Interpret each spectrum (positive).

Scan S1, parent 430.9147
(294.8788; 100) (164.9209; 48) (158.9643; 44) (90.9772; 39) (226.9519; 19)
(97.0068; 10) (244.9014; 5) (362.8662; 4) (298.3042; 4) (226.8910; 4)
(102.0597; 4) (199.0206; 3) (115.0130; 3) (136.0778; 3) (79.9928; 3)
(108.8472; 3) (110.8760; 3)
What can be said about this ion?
Likely inorganic or metal-containing ion. Confidence 0.80. The spectrum may be mixed. Observed at 2058 s. Collision energy 27.5.

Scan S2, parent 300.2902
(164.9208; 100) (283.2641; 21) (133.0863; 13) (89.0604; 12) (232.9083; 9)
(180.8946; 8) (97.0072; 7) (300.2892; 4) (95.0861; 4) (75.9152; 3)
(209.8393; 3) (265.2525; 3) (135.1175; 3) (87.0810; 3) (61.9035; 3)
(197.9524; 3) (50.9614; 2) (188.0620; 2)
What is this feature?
Ion formula probably C18H38NO2+. Some main peaks are unassigned, so the spectrum may be mixed. The spectrum may be mixed. Observed at 2058 s. Collision energy 27.5.

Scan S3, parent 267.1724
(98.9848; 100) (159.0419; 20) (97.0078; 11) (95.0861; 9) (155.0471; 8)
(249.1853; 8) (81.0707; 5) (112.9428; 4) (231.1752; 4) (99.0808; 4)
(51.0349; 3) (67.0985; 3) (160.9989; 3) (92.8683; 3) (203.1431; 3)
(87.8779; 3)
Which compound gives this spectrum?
[M+H]+ of C12H27O4P; probably Tributyl phosphate, CCCCOP(=O)(OCCCC)OCCCC or a near isomer. Likely class: Organic phosphoric acids and derivatives. Confidence 0.73. The spectrum may be mixed. Observed at 2059 s. Collision energy 27.5.
Ranked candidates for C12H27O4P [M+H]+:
- Tributyl phosphate, CCCCOP(=O)(OCCCC)OCCCC (39%)
- Triisobutyl phosphate, CC(C)COP(=O)(OCC(C)C)OCC(C)C (4%)
- none of these (57%)
Peak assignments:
- m/z 81.0707 C6H9+
- m/z 95.0861 C7H11+
- m/z 98.9848 H4O4P+
- m/z 155.0471 C4H12O4P+

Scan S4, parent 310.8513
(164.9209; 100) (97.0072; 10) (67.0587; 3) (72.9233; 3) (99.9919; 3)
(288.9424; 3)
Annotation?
Likely inorganic or metal-containing ion. Confidence 0.65. Observed at 2059 s. Collision energy 27.5.

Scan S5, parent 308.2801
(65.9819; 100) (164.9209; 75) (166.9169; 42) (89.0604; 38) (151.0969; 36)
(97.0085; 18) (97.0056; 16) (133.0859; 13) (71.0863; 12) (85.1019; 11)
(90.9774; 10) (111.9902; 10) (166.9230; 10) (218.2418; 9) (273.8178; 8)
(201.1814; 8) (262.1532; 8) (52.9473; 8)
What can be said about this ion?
Composition C16H38NO4+; not identified further. A better scan would help confirm this. Some main peaks are unassigned, so the spectrum may be mixed. Observed at 2059 s. Collision energy 27.5.

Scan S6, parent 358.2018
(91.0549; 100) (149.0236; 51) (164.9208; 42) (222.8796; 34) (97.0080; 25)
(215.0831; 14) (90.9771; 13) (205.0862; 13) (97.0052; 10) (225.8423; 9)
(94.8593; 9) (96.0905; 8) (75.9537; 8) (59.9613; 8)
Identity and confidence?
Ion formula probably C21H28NO4+. A better scan would help confirm this. Confidence 0.80. Observed at 2060 s. Collision energy 27.5.
Peak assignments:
- m/z 91.0549 C7H7+
- m/z 149.0236 C8H5O3+
- m/z 205.0862 C12H13O3+

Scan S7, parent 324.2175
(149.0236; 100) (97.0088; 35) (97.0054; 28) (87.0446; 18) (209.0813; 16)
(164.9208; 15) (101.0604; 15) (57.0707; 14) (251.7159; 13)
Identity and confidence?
C18H30NO4+; most likely C18H26O4 as [M+NH4]+. No structure assigned. Likely class: Benzene and substituted derivatives. Confidence 0.71. Observed at 2060 s. Collision energy 27.5.
Ranked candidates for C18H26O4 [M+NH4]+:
- 2-O-heptyl 1-O-propyl benzene-1,2-dicarboxylate, CCCCCCCOC(=O)c1ccccc1C(=O)OCCC (16%)
- CCCOC(=O)c1ccccc1C(=O)OC(C(C)C)C(C)C (6%)
- 4-O-heptyl 1-O-propyl benzene-1,4-dicarboxylate, CCCCCCCOC(=O)c1ccc(C(=O)OCCC)cc1 (5%)
- 3-O-heptyl 1-O-propyl benzene-1,3-dicarboxylate, CCCCCCCOC(=O)c1cccc(C(=O)OCCC)c1 (3%)
- none of these (70%)
Peak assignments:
- m/z 57.0707 C4H9+
- m/z 87.0446 C4H7O2+
- m/z 101.0604 C5H9O2+
- m/z 149.0236 C8H5O3+
- m/z 209.0813 C11H13O4+

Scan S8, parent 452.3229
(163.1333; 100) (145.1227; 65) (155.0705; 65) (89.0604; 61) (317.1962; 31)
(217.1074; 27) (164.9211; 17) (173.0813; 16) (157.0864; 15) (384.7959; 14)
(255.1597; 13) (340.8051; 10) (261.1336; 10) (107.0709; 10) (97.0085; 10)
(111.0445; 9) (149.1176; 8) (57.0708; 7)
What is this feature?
Tentatively Bis[2-(2-butoxyethoxy)ethyl] hexandioate, CCCCOCCOCCOC(=O)CCCCC(=O)OCCOCCOCCCC (C22H42O8, [M+NH4]+). Confidence 0.69. Observed at 2061 s. Collision energy 27.5.
Ranked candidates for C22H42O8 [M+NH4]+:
- Bis[2-(2-butoxyethoxy)ethyl] hexandioate, CCCCOCCOCCOC(=O)CCCCC(=O)OCCOCCOCCCC (69%)
- none of these (31%)
Peak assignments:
- m/z 57.0708 C4H9+
- m/z 89.0604 C4H9O2+
- m/z 107.0709 C4H11O3+
- m/z 111.0445 C6H7O2+
- m/z 145.1227 C8H17O2+
- m/z 149.1176 C7H17O3+
- m/z 155.0705 C8H11O3+
- m/z 157.0864 C8H13O3+
- m/z 163.1333 C8H19O3+
- m/z 173.0813 C8H13O4+
- m/z 217.1074 C10H17O5+

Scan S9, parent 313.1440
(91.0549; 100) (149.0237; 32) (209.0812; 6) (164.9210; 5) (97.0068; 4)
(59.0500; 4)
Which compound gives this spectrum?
[M+H]+ of C19H20O4; probably Benzyl butyl phthalate, CCCCOC(=O)c1ccccc1C(=O)OCc1ccccc1 or a near isomer. Confidence 0.81. Observed at 2061 s. Collision energy 27.5.
Ranked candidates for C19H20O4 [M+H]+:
- Benzyl butyl phthalate, CCCCOC(=O)c1ccccc1C(=O)OCc1ccccc1 (81%)
- none of these (19%)
Peak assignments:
- m/z 91.0549 C7H7+
- m/z 149.0237 C8H5O3+
- m/z 209.0812 C11H13O4+

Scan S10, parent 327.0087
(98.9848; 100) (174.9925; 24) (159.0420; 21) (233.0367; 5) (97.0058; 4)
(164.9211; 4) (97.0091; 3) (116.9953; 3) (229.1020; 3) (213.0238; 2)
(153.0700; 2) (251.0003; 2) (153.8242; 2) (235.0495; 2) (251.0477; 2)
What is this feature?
Ion formula probably C9H19Cl3O4P+. Observed at 2061 s. Collision energy 27.5.

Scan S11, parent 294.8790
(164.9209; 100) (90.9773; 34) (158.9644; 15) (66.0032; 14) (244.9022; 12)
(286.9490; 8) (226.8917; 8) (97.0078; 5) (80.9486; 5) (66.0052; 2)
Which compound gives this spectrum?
Likely inorganic or metal-containing ion. Confidence 0.80. Observed at 2061 s. Collision energy 27.5.

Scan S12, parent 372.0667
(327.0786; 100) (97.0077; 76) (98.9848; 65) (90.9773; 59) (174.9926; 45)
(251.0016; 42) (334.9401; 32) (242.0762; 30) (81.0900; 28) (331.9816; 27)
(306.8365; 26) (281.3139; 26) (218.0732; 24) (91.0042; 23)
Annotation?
Candidate ion formulas, none certain: C15H19NO6PS+ (score 0.68, explains 58%). If right, neutral C15H18NO6PS, [M+H]+. The spectrum may be mixed. Observed at 2061 s. Collision energy 27.5.

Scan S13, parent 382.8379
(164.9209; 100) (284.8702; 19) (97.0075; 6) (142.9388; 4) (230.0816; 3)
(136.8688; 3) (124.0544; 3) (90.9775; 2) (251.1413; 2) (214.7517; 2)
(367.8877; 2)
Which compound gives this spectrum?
Likely inorganic or metal-containing ion. Confidence 0.80. Observed at 2062 s. Collision energy 27.5.

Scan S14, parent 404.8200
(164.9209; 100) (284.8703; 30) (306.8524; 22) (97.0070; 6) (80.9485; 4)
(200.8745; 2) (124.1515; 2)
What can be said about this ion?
Likely inorganic or metal-containing ion. Confidence 0.80. Observed at 2062 s. Collision energy 27.5.

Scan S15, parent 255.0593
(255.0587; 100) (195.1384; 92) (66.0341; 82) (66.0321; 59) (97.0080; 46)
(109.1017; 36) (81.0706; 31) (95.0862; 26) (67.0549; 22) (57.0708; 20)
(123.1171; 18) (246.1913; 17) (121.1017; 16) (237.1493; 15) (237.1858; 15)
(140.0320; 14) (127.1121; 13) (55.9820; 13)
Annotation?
Small ions: 66.0341 C4H4N+. Observed at 2062 s. Collision energy 27.5.

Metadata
Organism: Homo sapiens
MS platform: Thermo Q Exactive Orbitrap
Sample: strain: TERT-hWA; method: ACN phase; reversed phase C18; positive mode; time: day 6; treatment: adipogenic differentiation cocktail; material: Adipocyte spheroids; extract: ACN phase
Title: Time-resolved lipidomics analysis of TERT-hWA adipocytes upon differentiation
